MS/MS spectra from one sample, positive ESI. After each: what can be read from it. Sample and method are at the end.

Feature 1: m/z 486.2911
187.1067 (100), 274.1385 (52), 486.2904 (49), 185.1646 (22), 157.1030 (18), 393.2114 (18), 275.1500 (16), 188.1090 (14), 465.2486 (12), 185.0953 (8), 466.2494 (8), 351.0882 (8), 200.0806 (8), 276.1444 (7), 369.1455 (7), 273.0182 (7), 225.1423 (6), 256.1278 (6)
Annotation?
Tentative composition C22H40N5O7+. Confidence 0.77. RT 2.5 min.
Structure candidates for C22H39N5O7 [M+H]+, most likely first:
  CC(C)CC(NC(=O)C(N)C(C)C)C(=O)NC(CO)C(=O)N1CCCC1C(=O)NC(C)C(=O)O, p=0.15
  not listed, p=0.85
Peak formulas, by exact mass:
  185.0953 C13H13O+
  185.1646 C10H21N2O+
  187.1067 C8H15N2O3+
  200.0806 C11H10N3O+
  225.1423 C8H21N2O5+
  256.1278 C11H18N3O4+
  274.1385 C11H20N3O5+
  275.1500 C16H21NO3+•
  393.2114 C19H29N4O5+
  486.2904 precursor

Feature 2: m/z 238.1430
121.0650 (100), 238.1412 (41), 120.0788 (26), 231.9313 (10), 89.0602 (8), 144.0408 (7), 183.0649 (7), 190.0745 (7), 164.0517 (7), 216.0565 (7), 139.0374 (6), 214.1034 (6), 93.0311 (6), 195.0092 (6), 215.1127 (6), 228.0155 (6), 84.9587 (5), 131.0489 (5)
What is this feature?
Tentative composition C13H20NO3+. Confidence 0.80. RT 2.1 min.
Peak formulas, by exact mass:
  121.0650 C8H9O+
  139.0374 C7H7O3+
  238.1412 precursor

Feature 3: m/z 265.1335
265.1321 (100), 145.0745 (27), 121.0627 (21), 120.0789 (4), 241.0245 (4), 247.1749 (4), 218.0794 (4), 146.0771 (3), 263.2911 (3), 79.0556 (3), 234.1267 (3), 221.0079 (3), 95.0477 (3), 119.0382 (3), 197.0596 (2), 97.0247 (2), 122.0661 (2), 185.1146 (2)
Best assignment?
Tentative composition C17H17N2O+. RT 3.2 min.

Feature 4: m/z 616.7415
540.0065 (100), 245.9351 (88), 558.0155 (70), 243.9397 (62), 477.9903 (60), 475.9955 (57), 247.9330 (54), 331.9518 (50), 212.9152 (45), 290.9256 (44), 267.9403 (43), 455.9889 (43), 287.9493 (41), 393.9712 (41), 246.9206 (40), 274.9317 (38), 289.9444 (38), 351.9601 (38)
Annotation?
Reads as inorganic or metal-containing ion. Confidence 0.80. RT 1.1 min.

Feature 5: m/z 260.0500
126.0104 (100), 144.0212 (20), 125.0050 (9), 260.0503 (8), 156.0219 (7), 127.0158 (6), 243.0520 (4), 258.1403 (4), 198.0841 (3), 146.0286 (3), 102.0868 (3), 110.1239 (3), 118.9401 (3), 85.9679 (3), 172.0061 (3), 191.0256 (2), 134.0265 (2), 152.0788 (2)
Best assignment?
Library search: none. Tentative formulas, best first: C11H15ClNO2S+ (43% of fragment height); C12H10N3O2S+ (49% of fragment height). RT 0.8 min.

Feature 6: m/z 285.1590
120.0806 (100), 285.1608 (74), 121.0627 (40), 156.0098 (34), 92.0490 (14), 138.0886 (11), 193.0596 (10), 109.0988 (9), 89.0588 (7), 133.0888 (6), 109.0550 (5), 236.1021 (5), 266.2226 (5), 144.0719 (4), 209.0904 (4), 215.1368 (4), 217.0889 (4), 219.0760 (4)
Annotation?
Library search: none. No confident formula. Low-mass fragments fit 120.0806 C8H10N+, 92.0490 C6H6N+, 89.0588 C4H9O2+. RT 3.1 min.

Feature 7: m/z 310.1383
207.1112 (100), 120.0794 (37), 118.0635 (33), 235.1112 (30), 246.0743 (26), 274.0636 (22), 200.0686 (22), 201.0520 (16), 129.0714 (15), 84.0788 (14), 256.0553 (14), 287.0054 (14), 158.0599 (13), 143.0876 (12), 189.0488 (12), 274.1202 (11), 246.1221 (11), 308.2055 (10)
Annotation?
C14H20N3O5+; most likely C14H19N3O5 as [M+H]+. No structure assigned. A better scan would help confirm this. Confidence 0.71. RT 2.2 min.
Structure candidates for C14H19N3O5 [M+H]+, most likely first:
  Ser-Phe-Gly, NC(CO)C(=O)NC(Cc1ccccc1)C(=O)NCC(=O)O, p=0.25
  Phe-Ser-Gly, NC(Cc1ccccc1)C(=O)NC(CO)C(=O)NCC(=O)O, p=0.06
  not listed, p=0.69
Peak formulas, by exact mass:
  118.0635 C8H8N+
  120.0794 C8H10N+
  158.0599 C10H8NO+
  189.0488 C6H9N2O5+
  200.0686 C12H10NO2+
  207.1112 C11H15N2O2+
  246.0743 C13H12NO4+
  246.1221 C13H16N3O2+

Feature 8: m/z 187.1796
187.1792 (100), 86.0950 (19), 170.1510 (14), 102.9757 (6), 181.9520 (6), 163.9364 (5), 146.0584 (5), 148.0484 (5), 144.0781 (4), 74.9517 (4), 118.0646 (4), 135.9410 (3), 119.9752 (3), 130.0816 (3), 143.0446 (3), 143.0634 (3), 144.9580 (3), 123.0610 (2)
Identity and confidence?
Tentative composition C10H23N2O+. RT 2.3 min.

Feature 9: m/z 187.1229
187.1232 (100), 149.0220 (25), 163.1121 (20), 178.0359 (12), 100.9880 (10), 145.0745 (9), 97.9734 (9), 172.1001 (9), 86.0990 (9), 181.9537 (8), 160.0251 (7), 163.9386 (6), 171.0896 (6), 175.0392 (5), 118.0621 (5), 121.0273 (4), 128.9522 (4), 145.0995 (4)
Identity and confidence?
Tentative composition C12H15N2+. A better scan would help confirm this. RT 2.9 min.

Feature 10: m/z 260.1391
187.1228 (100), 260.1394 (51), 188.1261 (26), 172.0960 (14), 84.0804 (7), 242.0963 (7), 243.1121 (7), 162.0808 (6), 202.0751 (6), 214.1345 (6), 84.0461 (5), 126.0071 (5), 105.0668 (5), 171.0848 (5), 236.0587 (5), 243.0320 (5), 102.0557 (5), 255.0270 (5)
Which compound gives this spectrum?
Tentative composition C14H18N3O2+. Confidence 0.54. RT 2.6 min.
Peak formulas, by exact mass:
  84.0804 C5H10N+
  187.1228 C12H15N2+
  243.1121 C14H15N2O2+
  260.1394 precursor

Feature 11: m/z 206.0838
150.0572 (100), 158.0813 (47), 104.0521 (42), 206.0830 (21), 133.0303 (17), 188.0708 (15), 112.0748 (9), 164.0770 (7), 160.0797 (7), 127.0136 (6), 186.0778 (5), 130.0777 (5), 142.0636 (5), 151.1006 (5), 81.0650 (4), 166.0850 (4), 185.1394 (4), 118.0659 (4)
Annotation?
Tentatively N-propanoyl-methionine, CCC(=O)NC(CCSC)C(=O)O (C8H15NO3S, [M+H]+). Class: Carboxylic acids and derivatives. A better scan would help confirm this. Confidence 0.69. RT 2.5 min.
Structure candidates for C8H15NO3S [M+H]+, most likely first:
  N-propanoyl-methionine, CCC(=O)NC(CCSC)C(=O)O, p=0.69
  not listed, p=0.31
Peak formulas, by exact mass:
  104.0521 C4H10NS+
  112.0748 C6H10NO+
  133.0303 C5H9O2S+
  150.0572 C5H12NO2S+
  158.0813 C7H12NO3+
  206.0830 precursor

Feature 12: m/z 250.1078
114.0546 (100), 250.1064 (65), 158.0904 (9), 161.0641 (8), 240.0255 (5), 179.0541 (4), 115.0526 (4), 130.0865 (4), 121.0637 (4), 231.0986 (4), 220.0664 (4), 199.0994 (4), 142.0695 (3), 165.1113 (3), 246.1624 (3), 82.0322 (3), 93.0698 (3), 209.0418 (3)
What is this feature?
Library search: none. Tentative formulas, best first: C13H16NO4+ (41% of fragment height). Top candidate: [M+H]+ of C13H15NO4. Under C13H16NO4+: assigned ions: 130.0865 C6H12NO2+, 115.0526 C9H7+, 114.0546 C5H8NO2+. RT 2.4 min.

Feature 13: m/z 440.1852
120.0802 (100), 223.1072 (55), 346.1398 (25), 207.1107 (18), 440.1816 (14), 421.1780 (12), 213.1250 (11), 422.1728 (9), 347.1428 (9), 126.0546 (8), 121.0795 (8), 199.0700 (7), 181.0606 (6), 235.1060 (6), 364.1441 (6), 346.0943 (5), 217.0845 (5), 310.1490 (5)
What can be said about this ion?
C19H27N4O8+; most likely C19H26N4O8 as [M+H]+. No structure assigned. Class: Polypeptides. The selected precursor is its M+1 isotope peak. Confidence 0.90. RT 2.4 min.

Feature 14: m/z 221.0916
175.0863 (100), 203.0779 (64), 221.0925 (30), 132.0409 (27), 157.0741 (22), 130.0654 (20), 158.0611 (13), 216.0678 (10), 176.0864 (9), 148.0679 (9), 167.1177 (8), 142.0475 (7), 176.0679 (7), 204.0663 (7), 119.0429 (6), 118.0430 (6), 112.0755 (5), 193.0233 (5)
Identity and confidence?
Tentative composition C11H13N2O3+. This ion alone may not settle the call. RT 0.7 min.

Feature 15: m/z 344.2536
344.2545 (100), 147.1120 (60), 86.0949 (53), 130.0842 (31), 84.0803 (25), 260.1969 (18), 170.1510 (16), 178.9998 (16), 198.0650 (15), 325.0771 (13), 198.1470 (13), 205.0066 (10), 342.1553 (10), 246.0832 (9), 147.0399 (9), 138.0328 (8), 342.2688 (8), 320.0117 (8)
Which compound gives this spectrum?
Ion formula C17H34N3O4+; adduct and structure open. RT 3.2 min.

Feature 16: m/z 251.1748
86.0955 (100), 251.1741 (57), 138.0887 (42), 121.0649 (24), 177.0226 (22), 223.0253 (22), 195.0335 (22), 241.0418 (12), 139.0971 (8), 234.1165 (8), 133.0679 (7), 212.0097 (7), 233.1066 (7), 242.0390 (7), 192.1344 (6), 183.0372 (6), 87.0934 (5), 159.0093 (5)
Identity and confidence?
C14H23N2O2+; most likely C14H22N2O2 as [M+H]+. No structure assigned. Class: Carboxylic acids and derivatives. Confidence 0.70. RT 2.8 min.
Peak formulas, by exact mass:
  86.0955 C5H12N+
  121.0649 C8H9O+
  251.1741 precursor

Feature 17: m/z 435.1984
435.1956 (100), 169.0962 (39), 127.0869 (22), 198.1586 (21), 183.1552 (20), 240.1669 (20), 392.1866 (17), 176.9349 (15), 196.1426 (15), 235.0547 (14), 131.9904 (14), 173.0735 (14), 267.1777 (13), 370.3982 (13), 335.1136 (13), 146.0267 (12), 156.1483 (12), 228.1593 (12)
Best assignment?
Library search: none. No confident formula. Low-mass fragments fit 156.1483 C8H18N3+, 127.0869 C6H11N2O+. RT 1.6 min.

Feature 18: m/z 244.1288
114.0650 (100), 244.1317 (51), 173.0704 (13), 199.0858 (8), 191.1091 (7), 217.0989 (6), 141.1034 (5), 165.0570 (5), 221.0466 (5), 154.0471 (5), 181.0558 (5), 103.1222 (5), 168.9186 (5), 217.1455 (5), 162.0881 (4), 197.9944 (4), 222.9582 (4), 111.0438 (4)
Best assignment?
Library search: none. Tentative formulas, best first: C10H18N3O4+ (37% of fragment height). Low-mass fragments fit 114.0650 C4H8N3O+. RT 2.0 min.

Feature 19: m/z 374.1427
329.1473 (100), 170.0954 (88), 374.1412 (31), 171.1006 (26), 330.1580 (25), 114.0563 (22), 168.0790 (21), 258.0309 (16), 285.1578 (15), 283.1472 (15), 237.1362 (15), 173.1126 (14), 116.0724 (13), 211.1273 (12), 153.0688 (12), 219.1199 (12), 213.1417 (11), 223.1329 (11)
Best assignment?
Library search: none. No confident formula. Low-mass fragments fit 170.0954 C12H12N+. RT 2.4 min.

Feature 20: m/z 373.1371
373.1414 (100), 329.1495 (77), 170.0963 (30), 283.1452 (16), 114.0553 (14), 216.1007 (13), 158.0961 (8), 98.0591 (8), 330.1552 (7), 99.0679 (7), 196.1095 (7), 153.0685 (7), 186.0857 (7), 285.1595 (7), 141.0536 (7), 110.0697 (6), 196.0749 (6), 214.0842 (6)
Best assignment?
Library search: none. No confident formula. Low-mass fragments fit 170.0963 C12H12N+, 158.0961 C11H12N+, 114.0553 C5H8NO2+. RT 2.3 min.

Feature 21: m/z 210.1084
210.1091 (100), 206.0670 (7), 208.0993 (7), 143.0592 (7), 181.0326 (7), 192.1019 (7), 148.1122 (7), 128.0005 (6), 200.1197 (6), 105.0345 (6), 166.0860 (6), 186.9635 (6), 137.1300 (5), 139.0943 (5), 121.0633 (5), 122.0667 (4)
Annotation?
Ion formula C9H17NNaO3+; adduct and structure open. This ion alone may not settle the call. RT 3.1 min.

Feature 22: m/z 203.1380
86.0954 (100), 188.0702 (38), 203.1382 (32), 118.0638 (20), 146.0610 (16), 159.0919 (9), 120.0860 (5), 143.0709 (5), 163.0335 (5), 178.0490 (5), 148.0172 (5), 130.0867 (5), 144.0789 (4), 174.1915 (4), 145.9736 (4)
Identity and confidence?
Tentative composition C9H19N2O3+. This spectrum alone may not be enough to confirm it. Confidence 0.64. RT 2.3 min.
Structure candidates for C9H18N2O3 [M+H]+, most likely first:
  Ala-Leu, CC(C)CC(NC(=O)C(C)N)C(=O)O, p=0.16
  Ala-Ile, CCC(C)C(NC(=O)C(C)N)C(=O)O, p=0.05
  not listed, p=0.79
Peak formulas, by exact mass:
  86.0954 C5H12N+
  118.0638 C8H8N+
  203.1382 precursor

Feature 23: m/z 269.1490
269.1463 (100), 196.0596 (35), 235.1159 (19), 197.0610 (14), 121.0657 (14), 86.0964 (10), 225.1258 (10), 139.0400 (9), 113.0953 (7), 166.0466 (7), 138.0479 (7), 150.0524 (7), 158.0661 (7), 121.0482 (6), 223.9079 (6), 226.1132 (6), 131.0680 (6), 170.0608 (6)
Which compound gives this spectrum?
Tentative composition C13H21N2O4+. RT 2.6 min.

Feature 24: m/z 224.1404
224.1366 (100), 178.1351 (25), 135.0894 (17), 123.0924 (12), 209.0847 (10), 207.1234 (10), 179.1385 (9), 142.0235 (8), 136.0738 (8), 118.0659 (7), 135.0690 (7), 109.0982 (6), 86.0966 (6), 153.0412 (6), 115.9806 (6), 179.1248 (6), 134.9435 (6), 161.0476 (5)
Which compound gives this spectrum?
Tentative composition C11H18N3O2+. This spectrum alone may not be enough to confirm it. RT 2.1 min.

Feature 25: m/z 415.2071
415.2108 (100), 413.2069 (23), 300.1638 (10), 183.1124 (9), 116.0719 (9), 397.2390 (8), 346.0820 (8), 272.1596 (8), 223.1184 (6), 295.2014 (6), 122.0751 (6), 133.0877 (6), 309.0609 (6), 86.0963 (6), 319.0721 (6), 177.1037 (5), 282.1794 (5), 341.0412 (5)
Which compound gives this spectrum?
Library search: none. No confident formula. Low-mass fragments fit 86.0963 C5H12N+. RT 2.6 min.

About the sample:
Sample origin: Homo sapiens
Acquired on: maXis impact HD
This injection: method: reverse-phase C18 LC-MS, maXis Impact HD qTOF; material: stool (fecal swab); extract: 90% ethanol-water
Project: American Gut Phase 1 - Metabolomics
Tags: human, stool, fecal, metabolome
